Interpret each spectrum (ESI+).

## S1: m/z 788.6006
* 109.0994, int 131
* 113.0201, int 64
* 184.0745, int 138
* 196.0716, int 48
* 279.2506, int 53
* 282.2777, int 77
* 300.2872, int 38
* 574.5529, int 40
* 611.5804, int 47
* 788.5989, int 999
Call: Not annotated. Observed at 11.2 min.

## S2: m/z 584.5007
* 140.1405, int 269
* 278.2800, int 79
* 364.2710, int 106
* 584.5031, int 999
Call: The ion is C36H67NNaO3+. This ion alone may not settle the call. Observed at 11.3 min.

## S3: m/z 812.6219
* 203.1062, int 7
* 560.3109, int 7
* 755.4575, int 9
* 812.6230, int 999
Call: Best ion formula, uncertain: C44H87NNaO10+. This scan alone may not settle the call. Observed at 11.4 min.

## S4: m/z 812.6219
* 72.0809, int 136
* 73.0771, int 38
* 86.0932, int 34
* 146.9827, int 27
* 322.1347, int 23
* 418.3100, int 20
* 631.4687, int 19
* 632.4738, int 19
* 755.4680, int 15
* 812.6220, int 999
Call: A weak lead: HexCer 38:0;O4, C44H87NO10, [M+Na]+. This scan alone may not settle the call. Observed at 11.5 min.
Peaks: 72.0809 C4H10N+; 418.3100 C29H40NO+; 632.4738 C34H66NO9+; 812.6220 precursor

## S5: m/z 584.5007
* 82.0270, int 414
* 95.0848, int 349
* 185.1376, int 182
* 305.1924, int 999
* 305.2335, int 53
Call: The ion is C36H67NNaO3+. This ion alone may not settle the call. Observed at 11.2 min.

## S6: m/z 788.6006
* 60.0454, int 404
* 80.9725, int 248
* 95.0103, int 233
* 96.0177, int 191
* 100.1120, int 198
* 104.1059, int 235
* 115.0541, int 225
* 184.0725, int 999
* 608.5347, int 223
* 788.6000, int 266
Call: Neutral losses: C6H12O6 to 608.5347. Small ions: 115.0541 C9H7+, 104.1059 C5H14NO+, 100.1120 C6H14N+. Possible markers: 104.1059 (choline). Observed at 11.4 min.

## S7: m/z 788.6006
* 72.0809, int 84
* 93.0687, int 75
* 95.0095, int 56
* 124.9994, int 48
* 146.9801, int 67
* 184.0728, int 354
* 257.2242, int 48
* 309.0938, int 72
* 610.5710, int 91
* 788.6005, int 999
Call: Small ions: 93.0687 C7H9+, 72.0809 C4H10N+. Observed at 11.3 min.

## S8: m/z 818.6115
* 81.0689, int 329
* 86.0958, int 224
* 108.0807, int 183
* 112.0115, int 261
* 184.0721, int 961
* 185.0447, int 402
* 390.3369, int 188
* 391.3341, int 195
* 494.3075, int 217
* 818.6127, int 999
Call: Small ions: 108.0807 C7H10N+, 86.0958 C5H12N+, 81.0689 C6H9+. Observed at 11.4 min.

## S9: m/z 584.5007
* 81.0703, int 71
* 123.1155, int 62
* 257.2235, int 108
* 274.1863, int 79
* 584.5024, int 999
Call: Best ion formula, uncertain: C36H67NNaO3+. Observed at 11.2 min.
Peaks: 81.0703 C6H9+; 123.1155 C9H15+; 584.5024 precursor

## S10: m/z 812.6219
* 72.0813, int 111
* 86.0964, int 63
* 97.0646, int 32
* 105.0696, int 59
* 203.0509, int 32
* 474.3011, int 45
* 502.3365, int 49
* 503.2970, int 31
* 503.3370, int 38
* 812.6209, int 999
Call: Best ion formula, uncertain: C44H87NNaO10+. This scan alone may not settle the call. Observed at 11.4 min.
Peaks: 72.0813 C4H10N+; 86.0964 C5H12N+; 97.0646 C6H9O+; 105.0696 C8H9+; 203.0509 C6H12NaO6+; 474.3011 C22H45NNaO8+; 502.3365 C26H48NO8+; 812.6209 precursor

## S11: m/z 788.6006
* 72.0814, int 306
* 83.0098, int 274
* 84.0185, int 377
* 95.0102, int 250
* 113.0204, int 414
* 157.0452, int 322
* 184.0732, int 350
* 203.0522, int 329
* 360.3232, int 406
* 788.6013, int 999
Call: Small ions: 72.0814 C4H10N+. Observed at 11.3 min.

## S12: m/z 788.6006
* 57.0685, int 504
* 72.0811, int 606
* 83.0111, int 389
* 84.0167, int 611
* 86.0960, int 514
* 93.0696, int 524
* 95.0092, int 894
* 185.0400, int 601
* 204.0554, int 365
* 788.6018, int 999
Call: Small ions: 93.0696 C7H9+, 86.0960 C5H12N+, 72.0811 C4H10N+. Observed at 11.3 min.

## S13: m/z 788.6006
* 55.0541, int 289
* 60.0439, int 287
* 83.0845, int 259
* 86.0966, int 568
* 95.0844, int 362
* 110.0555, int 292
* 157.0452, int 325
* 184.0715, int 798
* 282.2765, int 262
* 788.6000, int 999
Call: Small ions: 95.0844 C7H11+, 86.0966 C5H12N+, 83.0845 C6H11+, 60.0439 C2H6NO+, 55.0541 C4H7+. Observed at 11.2 min.

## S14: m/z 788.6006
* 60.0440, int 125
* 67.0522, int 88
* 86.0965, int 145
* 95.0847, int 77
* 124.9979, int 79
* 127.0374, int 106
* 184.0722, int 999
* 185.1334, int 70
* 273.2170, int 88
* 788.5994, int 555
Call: Small ions: 95.0847 C7H11+, 86.0965 C5H12N+, 60.0440 C2H6NO+. Observed at 11.4 min.

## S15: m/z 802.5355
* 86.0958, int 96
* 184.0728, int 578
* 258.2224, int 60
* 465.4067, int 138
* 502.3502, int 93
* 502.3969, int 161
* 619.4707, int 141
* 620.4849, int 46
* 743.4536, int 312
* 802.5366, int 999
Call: Best ion formula, uncertain: C44H78NNaO8P+. Likely class: Glycerophospholipids. Observed at 11.4 min.
Peaks: 86.0958 C5H12N+; 502.3969 C26H58NNaO4P+; 802.5366 precursor

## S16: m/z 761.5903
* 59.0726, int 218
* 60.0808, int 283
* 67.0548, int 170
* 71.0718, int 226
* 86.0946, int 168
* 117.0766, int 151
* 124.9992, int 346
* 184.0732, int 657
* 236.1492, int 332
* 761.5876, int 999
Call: Small ions: 67.0548 C5H7+, 60.0808 C3H10N+. Observed at 11.4 min.

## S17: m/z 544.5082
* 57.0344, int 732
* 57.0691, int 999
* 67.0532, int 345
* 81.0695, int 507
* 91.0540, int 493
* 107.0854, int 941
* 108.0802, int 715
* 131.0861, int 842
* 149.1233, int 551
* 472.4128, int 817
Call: A weak lead: Cer 36:3;O2, C36H67NO3, [M+H-H2O]+. This scan alone may not settle the call. Observed at 11.2 min.
Peaks: 57.0691 C4H9+; 67.0532 C5H7+; 81.0695 C6H9+; 91.0540 C7H7+; 107.0854 C8H11+; 108.0802 C7H10N+; 472.4128 C31H54NO2+

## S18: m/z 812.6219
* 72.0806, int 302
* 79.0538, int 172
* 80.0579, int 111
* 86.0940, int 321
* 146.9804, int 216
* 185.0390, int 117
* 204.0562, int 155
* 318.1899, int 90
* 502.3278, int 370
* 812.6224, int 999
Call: Best ion formula, uncertain: C44H87NNaO10+. This scan alone may not settle the call. Observed at 11.3 min.
Peaks: 72.0806 C4H10N+; 79.0538 C6H7+; 204.0562 C15H8O+•; 318.1899 C15H28NO6+; 812.6224 precursor

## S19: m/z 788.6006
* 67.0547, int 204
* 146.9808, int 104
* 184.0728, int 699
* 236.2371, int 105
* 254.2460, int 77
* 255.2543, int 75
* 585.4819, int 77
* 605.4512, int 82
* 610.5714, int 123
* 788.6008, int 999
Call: Small ions: 67.0547 C5H7+. Observed at 11.4 min.

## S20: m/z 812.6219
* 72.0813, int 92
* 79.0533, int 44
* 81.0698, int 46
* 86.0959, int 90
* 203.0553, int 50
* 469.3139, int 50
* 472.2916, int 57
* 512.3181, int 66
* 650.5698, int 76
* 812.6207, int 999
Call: Neutral losses: C6H10O5 to 650.5698. Small ions: 86.0959 C5H12N+, 81.0698 C6H9+, 79.0533 C6H7+, 72.0813 C4H10N+. Observed at 11.4 min.

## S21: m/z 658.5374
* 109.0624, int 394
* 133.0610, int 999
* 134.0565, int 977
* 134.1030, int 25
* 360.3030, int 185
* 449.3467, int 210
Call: Formula candidates: C36H72N3O7+, score 0.13. Observed at 11.2 min.

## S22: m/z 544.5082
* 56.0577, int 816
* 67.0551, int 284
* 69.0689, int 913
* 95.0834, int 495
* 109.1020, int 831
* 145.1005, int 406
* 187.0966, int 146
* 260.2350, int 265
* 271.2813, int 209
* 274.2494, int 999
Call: Best ion formula, uncertain: C36H66NO2+. This scan alone may not settle the call. Observed at 11.2 min.

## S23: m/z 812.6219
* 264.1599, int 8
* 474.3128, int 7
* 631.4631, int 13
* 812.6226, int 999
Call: A weak lead: HexCer 38:0;O4, C44H87NO10, [M+Na]+. This scan alone may not settle the call. Observed at 11.4 min.
Peaks: 264.1599 C15H22NO3+; 812.6226 precursor

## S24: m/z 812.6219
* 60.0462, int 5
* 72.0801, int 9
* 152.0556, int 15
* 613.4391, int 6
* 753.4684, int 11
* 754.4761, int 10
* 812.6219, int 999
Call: Best ion formula, uncertain: C44H87NNaO10+. This scan alone may not settle the call. Observed at 11.4 min.

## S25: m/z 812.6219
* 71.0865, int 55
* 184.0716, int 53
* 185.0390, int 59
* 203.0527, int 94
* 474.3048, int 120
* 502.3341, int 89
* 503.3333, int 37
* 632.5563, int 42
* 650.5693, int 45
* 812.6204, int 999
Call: Neutral losses: C6H10O5 to 650.5693, C6H12O6 to 632.5563. Observed at 11.5 min.

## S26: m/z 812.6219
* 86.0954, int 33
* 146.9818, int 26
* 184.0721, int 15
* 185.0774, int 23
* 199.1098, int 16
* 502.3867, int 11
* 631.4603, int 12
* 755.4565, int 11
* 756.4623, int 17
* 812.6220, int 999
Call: Small ions: 86.0954 C5H12N+. Observed at 11.4 min.

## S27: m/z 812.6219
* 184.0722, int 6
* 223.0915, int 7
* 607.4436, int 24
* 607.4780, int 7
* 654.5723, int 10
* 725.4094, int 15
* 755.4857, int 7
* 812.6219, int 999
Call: Best ion formula, uncertain: C44H87NNaO10+. This scan alone may not settle the call. Observed at 11.3 min.

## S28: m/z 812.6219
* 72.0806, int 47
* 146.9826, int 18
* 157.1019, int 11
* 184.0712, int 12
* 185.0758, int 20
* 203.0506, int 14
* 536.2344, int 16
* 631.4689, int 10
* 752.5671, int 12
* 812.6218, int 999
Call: Best ion formula, uncertain: C44H87NNaO10+. This scan alone may not settle the call. Observed at 11.4 min.

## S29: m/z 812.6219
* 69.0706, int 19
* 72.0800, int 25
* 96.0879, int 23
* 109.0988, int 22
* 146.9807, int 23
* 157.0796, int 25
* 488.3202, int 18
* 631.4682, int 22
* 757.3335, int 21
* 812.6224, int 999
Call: Small ions: 72.0800 C4H10N+. Observed at 11.5 min.

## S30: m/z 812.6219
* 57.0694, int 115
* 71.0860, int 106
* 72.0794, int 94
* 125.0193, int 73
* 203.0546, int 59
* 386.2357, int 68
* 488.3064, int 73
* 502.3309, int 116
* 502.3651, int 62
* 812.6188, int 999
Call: A weak lead: HexCer 38:0;O4, C44H87NO10, [M+Na]+. Observed at 11.3 min.
Peaks: 57.0694 C4H9+; 71.0860 C5H11+; 203.0546 C8H11O6+; 386.2357 C16H36NO9+; 502.3309 C24H49NNaO8+; 812.6188 precursor

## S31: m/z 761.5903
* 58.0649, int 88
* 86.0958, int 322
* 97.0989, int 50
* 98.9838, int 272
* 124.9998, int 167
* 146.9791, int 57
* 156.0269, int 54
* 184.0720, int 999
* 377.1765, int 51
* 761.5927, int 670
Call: Small ions: 86.0958 C5H12N+, 58.0649 C3H8N+. Observed at 11.4 min.

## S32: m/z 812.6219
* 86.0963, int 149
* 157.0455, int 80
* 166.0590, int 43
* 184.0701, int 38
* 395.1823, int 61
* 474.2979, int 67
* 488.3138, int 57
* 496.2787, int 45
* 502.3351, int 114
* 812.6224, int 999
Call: A weak lead: HexCer 38:0;O4, C44H87NO10, [M+Na]+. This scan alone may not settle the call. Observed at 11.4 min.
Peaks: 86.0963 C5H12N+; 812.6224 precursor

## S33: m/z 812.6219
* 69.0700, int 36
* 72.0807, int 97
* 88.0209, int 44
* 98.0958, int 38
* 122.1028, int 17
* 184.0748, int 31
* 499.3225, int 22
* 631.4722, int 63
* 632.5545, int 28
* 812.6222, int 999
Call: Neutral losses: C6H12O6 to 632.5545. Small ions: 98.0958 C6H12N+, 72.0807 C4H10N+, 69.0700 C5H9+. Observed at 11.3 min.

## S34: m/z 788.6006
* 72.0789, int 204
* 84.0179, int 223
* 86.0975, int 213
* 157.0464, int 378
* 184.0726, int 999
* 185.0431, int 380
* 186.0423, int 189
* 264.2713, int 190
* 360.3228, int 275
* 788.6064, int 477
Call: No confident match or formula. Observed at 11.3 min.

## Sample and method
Species: Tunicata
Mass spectrometer: 6545 Q-TOF LC/MS
Preparation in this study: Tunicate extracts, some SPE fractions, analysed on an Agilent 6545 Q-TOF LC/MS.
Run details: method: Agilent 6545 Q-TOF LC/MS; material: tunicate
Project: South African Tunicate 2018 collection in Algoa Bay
